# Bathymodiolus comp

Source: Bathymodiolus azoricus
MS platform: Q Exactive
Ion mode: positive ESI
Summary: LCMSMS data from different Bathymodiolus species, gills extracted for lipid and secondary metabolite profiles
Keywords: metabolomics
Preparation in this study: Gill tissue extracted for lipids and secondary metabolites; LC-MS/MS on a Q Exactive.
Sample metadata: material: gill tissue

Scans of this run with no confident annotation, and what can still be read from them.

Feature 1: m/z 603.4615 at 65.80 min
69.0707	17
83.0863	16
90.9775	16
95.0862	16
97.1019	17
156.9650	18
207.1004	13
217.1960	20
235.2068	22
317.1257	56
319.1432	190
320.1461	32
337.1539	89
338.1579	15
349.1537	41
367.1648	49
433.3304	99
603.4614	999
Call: Small ions: 97.1019 C7H13+, 95.0862 C7H11+, 83.0863 C6H11+.

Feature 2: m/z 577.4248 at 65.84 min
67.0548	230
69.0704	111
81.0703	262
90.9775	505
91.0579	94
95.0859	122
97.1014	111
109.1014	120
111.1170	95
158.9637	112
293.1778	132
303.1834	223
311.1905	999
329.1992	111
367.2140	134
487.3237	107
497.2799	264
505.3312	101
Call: Tentative composition C33H62KO5+. This ion alone may not settle the call.

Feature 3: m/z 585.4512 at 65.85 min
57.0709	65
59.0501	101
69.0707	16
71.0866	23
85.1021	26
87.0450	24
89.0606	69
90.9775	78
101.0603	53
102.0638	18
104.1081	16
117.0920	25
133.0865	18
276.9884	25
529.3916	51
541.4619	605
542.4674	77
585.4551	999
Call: Losses from the precursor: CO2 to 541.4619. Small ions: 101.0603 C5H9O2+. Candidate ion formulas, none certain: C37H61O5+ (35% of fragment height).

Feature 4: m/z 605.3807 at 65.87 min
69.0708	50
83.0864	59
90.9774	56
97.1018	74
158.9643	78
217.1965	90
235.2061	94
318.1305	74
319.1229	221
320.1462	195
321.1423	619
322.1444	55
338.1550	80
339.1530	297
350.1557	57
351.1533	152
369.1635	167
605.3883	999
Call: Small ions: 97.1018 C7H13+.

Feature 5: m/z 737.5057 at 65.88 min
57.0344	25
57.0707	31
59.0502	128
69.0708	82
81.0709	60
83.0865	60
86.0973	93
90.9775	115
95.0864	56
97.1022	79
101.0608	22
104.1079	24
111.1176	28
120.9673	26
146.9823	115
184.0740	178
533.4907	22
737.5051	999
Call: Small ions: 111.1176 C8H15+, 104.1079 C5H14NO+.

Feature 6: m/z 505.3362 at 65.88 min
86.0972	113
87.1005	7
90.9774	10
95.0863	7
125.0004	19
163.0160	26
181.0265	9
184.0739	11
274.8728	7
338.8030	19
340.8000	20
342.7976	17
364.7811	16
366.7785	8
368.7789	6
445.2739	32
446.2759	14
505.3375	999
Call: Small ions: 95.0863 C7H11+, 86.0972 C5H12N+.

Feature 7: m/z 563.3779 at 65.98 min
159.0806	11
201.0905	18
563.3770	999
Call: Tentative composition C27H56NaO10+. This ion alone may not settle the call.

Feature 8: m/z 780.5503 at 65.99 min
69.0704	23
71.0735	25
81.0704	38
83.0861	32
86.0969	303	C5H12N+
95.0860	36
97.1015	28
121.1014	27
146.9816	999	C2H5NaO4P+
184.0732	48
265.2528	25
439.2214	31
467.2523	28
575.5027	206	C35H68NaO4+
576.5061	42
597.4846	321
598.4875	60
721.4756	24
Call: Ion C42H80NNaO8P+, likely [M+Na]+ of C42H80NO8P; structure open.
